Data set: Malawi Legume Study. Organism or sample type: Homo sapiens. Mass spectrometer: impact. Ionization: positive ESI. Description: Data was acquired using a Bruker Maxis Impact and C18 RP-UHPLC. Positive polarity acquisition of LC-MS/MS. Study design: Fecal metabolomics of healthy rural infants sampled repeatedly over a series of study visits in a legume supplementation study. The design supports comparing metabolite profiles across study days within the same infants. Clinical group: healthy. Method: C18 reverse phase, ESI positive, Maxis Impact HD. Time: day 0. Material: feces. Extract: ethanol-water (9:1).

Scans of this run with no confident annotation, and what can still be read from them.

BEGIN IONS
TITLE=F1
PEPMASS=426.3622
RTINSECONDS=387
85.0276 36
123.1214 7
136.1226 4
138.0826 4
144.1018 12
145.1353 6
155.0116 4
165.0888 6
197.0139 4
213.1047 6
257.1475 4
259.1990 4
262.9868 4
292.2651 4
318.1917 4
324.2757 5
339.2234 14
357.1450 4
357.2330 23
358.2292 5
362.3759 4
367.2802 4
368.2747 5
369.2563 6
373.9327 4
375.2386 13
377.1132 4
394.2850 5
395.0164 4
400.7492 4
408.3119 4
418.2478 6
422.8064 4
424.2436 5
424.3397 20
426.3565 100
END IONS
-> By mass alone: 144.1018 C7H14NO2+, 85.0276 C4H5O2+.

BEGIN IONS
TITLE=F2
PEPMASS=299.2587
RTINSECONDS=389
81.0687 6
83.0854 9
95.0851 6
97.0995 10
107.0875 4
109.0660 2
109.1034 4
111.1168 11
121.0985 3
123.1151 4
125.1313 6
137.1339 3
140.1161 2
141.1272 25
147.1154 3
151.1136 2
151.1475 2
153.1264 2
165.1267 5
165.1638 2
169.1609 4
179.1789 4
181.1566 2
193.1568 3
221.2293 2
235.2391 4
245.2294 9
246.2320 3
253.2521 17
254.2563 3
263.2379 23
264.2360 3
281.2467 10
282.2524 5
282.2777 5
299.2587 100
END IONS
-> Ion C18H35O3+, likely [M+H]+ of C18H34O3; structure open. (p = 0.87).
Peak assignments: m/z 81.0687 C6H9+ | m/z 83.0854 C6H11+ | m/z 95.0851 C7H11+ | m/z 111.1168 C8H15+ | m/z 125.1313 C9H17+ | m/z 141.1272 C9H17O+ | m/z 151.1475 C11H19+ | m/z 153.1264 C10H17O+ | m/z 165.1638 C12H21+ | m/z 179.1789 C13H23+ | m/z 253.2521 C17H33O+ | m/z 263.2379 C18H31O+ | m/z 281.2467 C18H33O2+ | m/z 299.2587 precursor
Structure candidates for C18H34O3 [M+H]+, most likely first: 10-Oxooctadecanoic acid, CCCCCCCCC(=O)CCCCCCCCC(=O)O, p=26% | FA 18:1+1O, CCCCCCCCC1OC1CCCCCCCC(=O)O, p=5% | not listed, p=69%

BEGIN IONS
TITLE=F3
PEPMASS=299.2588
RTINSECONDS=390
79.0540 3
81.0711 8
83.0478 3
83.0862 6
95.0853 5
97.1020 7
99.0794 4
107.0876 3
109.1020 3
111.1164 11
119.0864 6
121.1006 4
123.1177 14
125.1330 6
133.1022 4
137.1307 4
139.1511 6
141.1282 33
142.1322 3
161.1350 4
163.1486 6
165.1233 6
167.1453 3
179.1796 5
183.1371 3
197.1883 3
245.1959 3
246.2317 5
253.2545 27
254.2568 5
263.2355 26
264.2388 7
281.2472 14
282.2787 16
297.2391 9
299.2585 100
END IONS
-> The ion is C18H35O3+. This scan alone may not settle the call.

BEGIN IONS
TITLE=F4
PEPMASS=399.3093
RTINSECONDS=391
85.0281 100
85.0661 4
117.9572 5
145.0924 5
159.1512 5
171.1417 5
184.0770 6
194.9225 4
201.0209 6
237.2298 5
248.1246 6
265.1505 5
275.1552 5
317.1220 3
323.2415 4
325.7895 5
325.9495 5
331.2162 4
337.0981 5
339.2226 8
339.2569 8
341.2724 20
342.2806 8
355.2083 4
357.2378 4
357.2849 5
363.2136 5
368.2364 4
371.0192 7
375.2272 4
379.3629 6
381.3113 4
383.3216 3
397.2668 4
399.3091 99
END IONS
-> Ion C21H44NaO5+, likely [M+Na]+ of C21H44O5; structure open. This ion alone may not settle the call. (p = 0.70).
Peak assignments: m/z 85.0281 C4H5O2+ | m/z 399.3091 precursor

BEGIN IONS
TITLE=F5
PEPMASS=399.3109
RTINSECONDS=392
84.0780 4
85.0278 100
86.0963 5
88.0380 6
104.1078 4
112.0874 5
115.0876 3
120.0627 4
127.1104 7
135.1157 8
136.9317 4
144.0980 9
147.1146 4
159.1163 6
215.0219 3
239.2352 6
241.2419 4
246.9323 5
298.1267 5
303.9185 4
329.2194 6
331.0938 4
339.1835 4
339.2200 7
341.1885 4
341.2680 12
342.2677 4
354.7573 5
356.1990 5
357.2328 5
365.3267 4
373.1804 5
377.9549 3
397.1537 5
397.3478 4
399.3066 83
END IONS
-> Ranked ion formulas (unconfirmed): C23H43O5+ (score 0.59, explains 41%). Top candidate: [M+H]+ of C23H42O5. Under C23H43O5+: fragments: 341.2680 C20H37O4+, 239.2352 C16H31O+, 159.1163 C12H15+, 135.1157 C10H15+, 85.0278 C4H5O2+.

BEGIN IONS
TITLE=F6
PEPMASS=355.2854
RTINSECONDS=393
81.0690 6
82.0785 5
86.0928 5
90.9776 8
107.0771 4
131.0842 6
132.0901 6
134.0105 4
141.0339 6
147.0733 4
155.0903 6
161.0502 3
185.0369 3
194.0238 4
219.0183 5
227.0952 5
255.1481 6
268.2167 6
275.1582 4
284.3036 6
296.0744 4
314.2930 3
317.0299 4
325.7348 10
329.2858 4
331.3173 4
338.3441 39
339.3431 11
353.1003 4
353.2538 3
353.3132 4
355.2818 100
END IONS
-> The ion is C21H39O4+. This scan alone may not settle the call.

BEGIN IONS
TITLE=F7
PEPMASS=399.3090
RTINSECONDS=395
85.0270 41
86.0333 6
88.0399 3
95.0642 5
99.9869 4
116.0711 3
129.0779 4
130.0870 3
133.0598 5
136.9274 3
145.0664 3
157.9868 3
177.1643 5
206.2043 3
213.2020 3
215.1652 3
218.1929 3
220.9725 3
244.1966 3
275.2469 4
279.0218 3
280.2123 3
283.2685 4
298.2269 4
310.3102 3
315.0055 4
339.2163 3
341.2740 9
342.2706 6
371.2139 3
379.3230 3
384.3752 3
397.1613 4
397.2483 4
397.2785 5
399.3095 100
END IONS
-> Ion formula probably C21H44NaO5+. This ion alone may not settle the call.

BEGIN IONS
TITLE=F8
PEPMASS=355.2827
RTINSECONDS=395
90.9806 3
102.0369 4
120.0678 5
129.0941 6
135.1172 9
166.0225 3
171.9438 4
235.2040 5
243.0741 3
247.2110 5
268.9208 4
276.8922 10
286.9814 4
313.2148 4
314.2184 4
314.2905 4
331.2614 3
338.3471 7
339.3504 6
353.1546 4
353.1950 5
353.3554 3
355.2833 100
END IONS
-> Ion formula probably C21H39O4+. This scan alone may not settle the call.

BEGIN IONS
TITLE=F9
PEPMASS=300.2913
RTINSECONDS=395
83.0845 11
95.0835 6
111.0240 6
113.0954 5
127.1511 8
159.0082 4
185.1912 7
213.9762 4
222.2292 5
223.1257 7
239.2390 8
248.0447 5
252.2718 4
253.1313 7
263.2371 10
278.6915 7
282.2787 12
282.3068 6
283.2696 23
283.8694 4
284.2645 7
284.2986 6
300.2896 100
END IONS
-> Ion C18H38NO2+, likely [M+H]+ of C18H37NO2; structure open.

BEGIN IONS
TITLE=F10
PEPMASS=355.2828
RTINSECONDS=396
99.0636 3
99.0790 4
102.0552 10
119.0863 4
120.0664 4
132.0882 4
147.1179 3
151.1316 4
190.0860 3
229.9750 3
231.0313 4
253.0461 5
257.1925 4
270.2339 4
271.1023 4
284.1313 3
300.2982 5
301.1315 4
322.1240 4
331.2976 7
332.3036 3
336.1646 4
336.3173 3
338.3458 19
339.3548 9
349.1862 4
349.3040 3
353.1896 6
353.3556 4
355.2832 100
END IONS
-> The ion is C21H39O4+. This scan alone may not settle the call.

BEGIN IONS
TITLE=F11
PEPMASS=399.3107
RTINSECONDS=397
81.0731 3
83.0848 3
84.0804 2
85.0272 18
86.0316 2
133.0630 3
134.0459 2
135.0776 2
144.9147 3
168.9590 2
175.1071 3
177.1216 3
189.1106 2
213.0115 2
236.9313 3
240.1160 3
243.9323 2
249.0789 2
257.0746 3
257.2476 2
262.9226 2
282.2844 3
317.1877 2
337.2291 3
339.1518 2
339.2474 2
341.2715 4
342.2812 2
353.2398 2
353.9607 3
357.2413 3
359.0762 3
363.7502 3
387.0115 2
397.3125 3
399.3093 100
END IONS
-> By mass alone: 84.0804 C5H10N+, 83.0848 C6H11+.

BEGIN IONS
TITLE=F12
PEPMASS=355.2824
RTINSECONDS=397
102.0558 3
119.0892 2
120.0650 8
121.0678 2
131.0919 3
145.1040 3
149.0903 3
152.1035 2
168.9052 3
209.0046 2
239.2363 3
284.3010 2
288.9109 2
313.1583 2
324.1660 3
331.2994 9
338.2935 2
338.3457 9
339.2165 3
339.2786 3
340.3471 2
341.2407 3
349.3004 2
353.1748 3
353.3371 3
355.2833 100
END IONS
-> Ion formula probably C21H39O4+. This scan alone may not settle the call.

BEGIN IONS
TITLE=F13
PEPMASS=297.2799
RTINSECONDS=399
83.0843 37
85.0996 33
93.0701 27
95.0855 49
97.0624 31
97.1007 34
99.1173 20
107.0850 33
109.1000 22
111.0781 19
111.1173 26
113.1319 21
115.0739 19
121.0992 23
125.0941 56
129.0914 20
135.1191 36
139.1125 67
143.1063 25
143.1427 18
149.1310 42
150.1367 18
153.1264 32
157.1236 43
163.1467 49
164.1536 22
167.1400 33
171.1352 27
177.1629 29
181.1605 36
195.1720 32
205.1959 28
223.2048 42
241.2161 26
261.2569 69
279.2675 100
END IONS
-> The ion is C19H37O2+. This scan alone may not settle the call.

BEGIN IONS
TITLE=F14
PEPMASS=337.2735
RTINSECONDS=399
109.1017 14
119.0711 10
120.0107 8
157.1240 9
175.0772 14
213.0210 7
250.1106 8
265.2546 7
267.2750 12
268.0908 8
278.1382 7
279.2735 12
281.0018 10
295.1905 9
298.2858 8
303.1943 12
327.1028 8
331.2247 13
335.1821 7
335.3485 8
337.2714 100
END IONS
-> The ion is C21H37O3+. This scan alone may not settle the call.

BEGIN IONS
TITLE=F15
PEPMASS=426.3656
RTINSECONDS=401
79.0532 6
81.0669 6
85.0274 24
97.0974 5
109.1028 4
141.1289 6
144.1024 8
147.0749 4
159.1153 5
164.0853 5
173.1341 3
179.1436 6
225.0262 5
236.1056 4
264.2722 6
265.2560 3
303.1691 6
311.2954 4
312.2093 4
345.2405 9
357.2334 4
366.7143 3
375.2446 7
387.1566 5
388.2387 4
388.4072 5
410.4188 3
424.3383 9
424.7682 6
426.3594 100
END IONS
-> By mass alone: 144.1024 C7H14NO2+, 85.0274 C4H5O2+, 79.0532 C6H7+.

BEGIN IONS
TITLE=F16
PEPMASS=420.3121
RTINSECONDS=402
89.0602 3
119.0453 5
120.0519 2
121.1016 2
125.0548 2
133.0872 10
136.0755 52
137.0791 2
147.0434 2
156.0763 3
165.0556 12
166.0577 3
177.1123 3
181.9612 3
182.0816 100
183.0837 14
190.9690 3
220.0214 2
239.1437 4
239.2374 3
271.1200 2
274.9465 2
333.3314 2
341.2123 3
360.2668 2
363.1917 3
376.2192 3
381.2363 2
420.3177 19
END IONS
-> Likely Tyr-C16:0, CCCCCCCCCCCCCCCC(=O)NC(Cc1ccc(O)cc1)C(=O)O or a close isomer (C25H41NO4, [M+H]+). This scan alone may not settle the call. (p = 0.71).
Peak assignments: m/z 136.0755 C8H10NO+ | m/z 182.0816 C9H12NO3+
Structure candidates for C25H41NO4 [M+H]+, most likely first: Tyr-C16:0, CCCCCCCCCCCCCCCC(=O)NC(Cc1ccc(O)cc1)C(=O)O, p=42% | ethyl 3-(4-hydroxyphenyl)-2-(tetradecanoylamino)propanoate, CCCCCCCCCCCCCC(=O)NC(Cc1ccc(O)cc1)C(=O)OCC, p=8% | not listed, p=50%
